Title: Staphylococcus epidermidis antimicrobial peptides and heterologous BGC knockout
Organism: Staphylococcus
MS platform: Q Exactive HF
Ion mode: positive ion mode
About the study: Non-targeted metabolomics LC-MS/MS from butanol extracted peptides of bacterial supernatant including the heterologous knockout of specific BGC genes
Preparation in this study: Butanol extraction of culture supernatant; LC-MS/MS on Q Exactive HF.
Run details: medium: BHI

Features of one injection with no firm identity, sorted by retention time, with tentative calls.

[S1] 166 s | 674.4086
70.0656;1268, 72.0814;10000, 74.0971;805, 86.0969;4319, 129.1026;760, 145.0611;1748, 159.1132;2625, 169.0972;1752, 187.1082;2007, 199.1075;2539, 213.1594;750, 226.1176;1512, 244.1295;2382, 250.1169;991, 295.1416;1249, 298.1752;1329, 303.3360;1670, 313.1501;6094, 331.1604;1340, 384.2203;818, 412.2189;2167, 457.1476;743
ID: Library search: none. No confident formula. Low-mass fragments fit 169.0972 C8H13N2O2+, 159.1132 C7H15N2O2+, 145.0611 C5H9N2O3+, 129.1026 C6H13N2O+, 86.0969 C5H12N+, 74.0971 C4H12N+, 72.0814 C4H10N+, 70.0656 C4H8N+. Often a marker: 86.0969 (leucine or isoleucine immonium); isomers are possible.

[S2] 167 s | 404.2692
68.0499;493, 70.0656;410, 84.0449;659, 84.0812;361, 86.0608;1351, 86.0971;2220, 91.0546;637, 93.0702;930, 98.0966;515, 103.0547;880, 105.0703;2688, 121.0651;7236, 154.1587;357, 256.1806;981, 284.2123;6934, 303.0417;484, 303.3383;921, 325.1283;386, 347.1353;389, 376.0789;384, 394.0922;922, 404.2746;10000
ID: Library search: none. Ranked ion formulas (unconfirmed): C26H34N3O+ (score 0.49, explains 74%). Low-mass fragments fit 121.0651 C8H9O+, 105.0703 C8H9+, 103.0547 C8H7+, 98.0966 C6H12N+, 93.0702 C7H9+, 91.0546 C7H7+, 86.0971 C5H12N+, 86.0608 C4H8NO+, 84.0449 C4H6NO+, 70.0656 C4H8N+, 68.0499 C4H6N+. Often a marker: 86.0971 (leucine or isoleucine immonium); isomers are possible.

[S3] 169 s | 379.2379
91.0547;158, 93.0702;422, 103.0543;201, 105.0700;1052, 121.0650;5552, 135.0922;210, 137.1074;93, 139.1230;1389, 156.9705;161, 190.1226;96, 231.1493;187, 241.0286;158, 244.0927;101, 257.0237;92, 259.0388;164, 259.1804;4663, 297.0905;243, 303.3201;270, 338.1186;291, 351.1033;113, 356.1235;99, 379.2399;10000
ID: C24H31N2O2+; most likely C24H30N2O2 as [M+H]+. No structure assigned.
Fragment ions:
- 379.2399 C24H31N2O2+ (precursor)
- 259.1804 C16H23N2O+ (C8H8O lost)
- 139.1230 C8H15N2+
- 121.0650 C8H9O+
- 105.0700 C8H9+
- 93.0702 C7H9+

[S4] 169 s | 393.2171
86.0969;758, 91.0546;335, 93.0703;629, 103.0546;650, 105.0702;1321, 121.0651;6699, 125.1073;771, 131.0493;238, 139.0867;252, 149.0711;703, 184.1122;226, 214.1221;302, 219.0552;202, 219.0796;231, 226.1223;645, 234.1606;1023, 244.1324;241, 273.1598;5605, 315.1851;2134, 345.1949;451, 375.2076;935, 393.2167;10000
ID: Best ion formula, uncertain: C24H29N2O3+.
Fragment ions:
- 393.2167 C24H29N2O3+ (precursor)
- 375.2076 C24H27N2O2+ (H2O lost)
- 273.1598 C16H21N2O2+ (C8H8O lost)
- 226.1223 C15H16NO+ (C9H13NO2 lost)
- 149.0711 C8H9N2O+
- 125.1073 C7H13N2+
- 121.0651 C8H9O+
- 105.0702 C8H9+
- 103.0546 C8H7+
- 93.0703 C7H9+
- 91.0546 C7H7+
- 86.0969 C5H12N+

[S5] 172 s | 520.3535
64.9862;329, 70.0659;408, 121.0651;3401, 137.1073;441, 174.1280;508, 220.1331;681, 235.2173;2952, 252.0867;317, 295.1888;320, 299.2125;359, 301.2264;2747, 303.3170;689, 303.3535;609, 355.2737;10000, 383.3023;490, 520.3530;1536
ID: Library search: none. No confident formula. Low-mass fragments fit 174.1280 C12H16N+, 121.0651 C8H9O+.

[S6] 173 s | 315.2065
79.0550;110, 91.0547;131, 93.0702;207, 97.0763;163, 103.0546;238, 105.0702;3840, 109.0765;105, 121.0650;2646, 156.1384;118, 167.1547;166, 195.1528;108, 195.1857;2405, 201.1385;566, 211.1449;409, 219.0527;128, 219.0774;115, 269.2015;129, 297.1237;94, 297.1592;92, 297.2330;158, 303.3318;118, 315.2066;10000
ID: C19H27N2O2+; most likely C19H26N2O2 as [M+H]+. No structure assigned.
Fragment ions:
- 315.2066 C19H27N2O2+ (precursor)
- 211.1449 C11H19N2O2+ (C8H8 lost)
- 201.1385 C13H17N2+ (C6H10O2 lost)
- 195.1857 C12H23N2+ (C7H4O2 lost)
- 167.1547 C10H19N2+ (C9H8O2 lost)
- 121.0650 C8H9O+ (C11H18N2O lost)
- 105.0702 C8H9+
- 103.0546 C8H7+
- 97.0763 C5H9N2+
- 93.0702 C7H9+

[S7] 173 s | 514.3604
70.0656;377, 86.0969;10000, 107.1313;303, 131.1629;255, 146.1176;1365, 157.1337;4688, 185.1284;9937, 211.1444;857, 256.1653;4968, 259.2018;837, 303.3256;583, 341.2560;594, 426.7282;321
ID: Best ion formula, uncertain: C25H48N5O6+.
Fragment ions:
- 341.2560 C17H33N4O3+ (C8H15NO3 lost)
- 259.2018 C13H27N2O3+
- 256.1653 C12H22N3O3+
- 211.1444 C11H19N2O2+
- 185.1284 C9H17N2O2+
- 157.1337 C8H17N2O+
- 146.1176 C7H16NO2+
- 86.0969 C5H12N+

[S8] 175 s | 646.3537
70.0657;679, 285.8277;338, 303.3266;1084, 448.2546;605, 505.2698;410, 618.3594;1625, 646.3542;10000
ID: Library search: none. No confident formula. Mass differences fit CO to 618.3594. Low-mass fragments fit 70.0657 C4H8N+. Often a marker: 70.0657 (proline immonium); isomers are possible.

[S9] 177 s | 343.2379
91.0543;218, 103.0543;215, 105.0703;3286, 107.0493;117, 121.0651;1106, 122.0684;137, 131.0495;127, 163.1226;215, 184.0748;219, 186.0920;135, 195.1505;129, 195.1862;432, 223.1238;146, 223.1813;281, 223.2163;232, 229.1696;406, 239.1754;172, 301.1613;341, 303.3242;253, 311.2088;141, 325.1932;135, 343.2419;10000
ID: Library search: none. Ranked ion formulas (unconfirmed): C21H31N2O2+ (score 0.42, explains 55%). Low-mass fragments fit 121.0651 C8H9O+, 105.0703 C8H9+, 103.0543 C8H7+, 91.0543 C7H7+.

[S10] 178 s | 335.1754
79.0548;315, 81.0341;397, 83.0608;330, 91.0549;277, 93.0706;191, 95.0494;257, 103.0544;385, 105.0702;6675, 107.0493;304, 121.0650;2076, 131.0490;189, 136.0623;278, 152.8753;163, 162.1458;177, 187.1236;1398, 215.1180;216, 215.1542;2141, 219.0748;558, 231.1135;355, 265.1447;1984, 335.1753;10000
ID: C21H23N2O2+; most likely C21H22N2O2 as [M+H]+. No structure assigned.
Fragment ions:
- 335.1753 C21H23N2O2+ (precursor)
- 231.1135 C13H15N2O2+ (C8H8 lost)
- 215.1542 C14H19N2+ (C7H4O2 lost)
- 187.1236 C12H15N2+ (C9H8O2 lost)
- 121.0650 C8H9O+
- 107.0493 C7H7O+
- 105.0702 C8H9+
- 103.0544 C8H7+
- 91.0549 C7H7+
- 83.0608 C4H7N2+
- 81.0341 C5H5O+
- 79.0548 C6H7+

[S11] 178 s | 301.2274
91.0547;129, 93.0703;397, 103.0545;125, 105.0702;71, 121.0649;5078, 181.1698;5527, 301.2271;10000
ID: C19H29N2O+; most likely C19H28N2O as [M+H]+. No structure assigned.
Fragment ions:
- 301.2271 C19H29N2O+ (precursor)
- 181.1698 C11H21N2+ (C8H8O lost)
- 121.0649 C8H9O+ (C11H20N2 lost)
- 93.0703 C7H9+

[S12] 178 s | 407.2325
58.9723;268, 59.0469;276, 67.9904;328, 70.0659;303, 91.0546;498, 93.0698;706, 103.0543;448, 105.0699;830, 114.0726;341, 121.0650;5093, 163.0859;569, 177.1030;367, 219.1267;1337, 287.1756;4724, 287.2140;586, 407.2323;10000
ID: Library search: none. No confident formula. Low-mass fragments fit 121.0650 C8H9O+, 105.0699 C8H9+, 103.0543 C8H7+, 93.0698 C7H9+, 91.0546 C7H7+.

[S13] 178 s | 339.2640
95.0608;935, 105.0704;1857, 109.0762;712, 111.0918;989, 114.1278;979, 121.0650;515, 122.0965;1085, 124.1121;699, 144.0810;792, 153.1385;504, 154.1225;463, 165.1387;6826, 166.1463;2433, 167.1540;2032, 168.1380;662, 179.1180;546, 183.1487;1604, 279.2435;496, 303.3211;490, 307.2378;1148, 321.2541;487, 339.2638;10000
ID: Best ion formula, uncertain: C19H35N2O3+.
Fragment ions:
- 339.2638 C19H35N2O3+ (precursor)
- 321.2541 C19H33N2O2+ (H2O lost)
- 279.2435 C17H31N2O+ (C2H4O2 lost)
- 183.1487 C10H19N2O+ (C9H16O2 lost)
- 179.1180 C10H15N2O+ (C9H20O2 lost)
- 168.1380 C10H18NO+ (C9H17NO2 lost)
- 167.1540 C10H19N2+ (C9H16O3 lost)
- 165.1387 C10H17N2+ (C9H18O3 lost)
- 154.1225 C9H16NO+ (C10H19NO2 lost)
- 153.1385 C9H17N2+ (C10H18O3 lost)
- 144.0810 C10H10N+ (C9H25NO3 lost)
- 124.1121 C8H14N+
- 122.0965 C8H12N+
- 121.0650 C8H9O+
- 114.1278 C7H16N+
- 111.0918 C6H11N2+
- 109.0762 C6H9N2+
- 105.0704 C8H9+
- 95.0608 C5H7N2+

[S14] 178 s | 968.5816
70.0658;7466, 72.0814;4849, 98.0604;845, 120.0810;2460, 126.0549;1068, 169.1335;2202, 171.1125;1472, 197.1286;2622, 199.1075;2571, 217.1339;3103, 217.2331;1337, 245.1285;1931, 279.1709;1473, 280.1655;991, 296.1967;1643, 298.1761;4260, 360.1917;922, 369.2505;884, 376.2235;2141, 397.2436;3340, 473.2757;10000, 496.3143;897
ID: [M+H]+ of C49H77N9O11; a weak lead is CC(C)CC(NC(=O)C(Cc1ccccc1)NC(=O)C1CCCN1C(=O)C1CCCN1C(=O)C(NC(=O)C(NC(=O)C(NC(=O)C1CCCN1C(=O)C(N)C(C)O)C(C)C)C(C)C)C(C)C)C(=O)O or something close to it. Class: Polypeptides.
Possible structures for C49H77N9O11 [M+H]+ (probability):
- CC(C)CC(NC(=O)C(Cc1ccccc1)NC(=O)C1CCCN1C(=O)C1CCCN1C(=O)C(NC(=O)C(NC(=O)C(NC(=O)C1CCCN1C(=O)C(N)C(C)O)C(C)C)C(C)C)C(C)C)C(=O)O: 0.29
- something else: 0.71
Fragment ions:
- 397.2436 C18H37O9+
- 376.2235 C20H30N3O4+
- 369.2505 C18H33N4O4+
- 298.1761 C14H24N3O4+
- 280.1655 C14H22N3O3+
- 279.1709 C15H23N2O3+
- 245.1285 C14H17N2O2+
- 217.1339 C13H17N2O+
- 199.1075 C9H15N2O3+
- 197.1286 C10H17N2O2+
- 171.1125 C8H15N2O2+
- 169.1335 C9H17N2O+
- 126.0549 C6H8NO2+
- 120.0810 C8H10N+
- 98.0604 C5H8NO+
- 72.0814 C4H10N+
- 70.0658 C4H8N+

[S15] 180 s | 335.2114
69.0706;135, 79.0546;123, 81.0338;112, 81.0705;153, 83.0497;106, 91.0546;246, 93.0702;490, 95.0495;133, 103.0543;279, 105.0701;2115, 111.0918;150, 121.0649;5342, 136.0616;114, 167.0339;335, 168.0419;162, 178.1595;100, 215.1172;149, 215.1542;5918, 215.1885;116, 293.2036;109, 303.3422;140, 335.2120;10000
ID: C22H27N2O+; most likely C22H26N2O as [M+H]+. No structure assigned.
Fragment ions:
- 335.2120 C22H27N2O+ (precursor)
- 215.1542 C14H19N2+ (C8H8O lost)
- 121.0649 C8H9O+
- 105.0701 C8H9+
- 103.0543 C8H7+
- 93.0702 C7H9+
- 91.0546 C7H7+
